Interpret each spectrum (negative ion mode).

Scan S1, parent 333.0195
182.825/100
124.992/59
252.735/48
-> Likely inorganic or metal-containing ion. Estimated probability 0.80. It comes off at 26 s.

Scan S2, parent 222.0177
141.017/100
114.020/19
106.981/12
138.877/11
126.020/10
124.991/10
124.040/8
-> Ion formula probably C7H9ClNO5-. Another ion of the same compound would help confirm this. Some main peaks are unassigned, so the spectrum may be mixed. It comes off at 26 s.

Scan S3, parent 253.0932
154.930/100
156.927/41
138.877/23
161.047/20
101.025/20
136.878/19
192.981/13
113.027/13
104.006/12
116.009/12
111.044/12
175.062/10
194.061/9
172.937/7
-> Ion C9H17O8-, likely [M-H]- of C9H18O8; structure open. Some main peaks are unassigned, so the spectrum may be mixed. It comes off at 27 s.

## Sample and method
Sample origin: Asparagopsis taxiformis
Instrument: Bruker timsTOF
Run details: material: gametophyte thalli; season: no; year: no; chromatography: Reversed phase; Phenomenex Kinetex C18 (50 x 2.1mm,1.7um); sample source: sample; month: no
Data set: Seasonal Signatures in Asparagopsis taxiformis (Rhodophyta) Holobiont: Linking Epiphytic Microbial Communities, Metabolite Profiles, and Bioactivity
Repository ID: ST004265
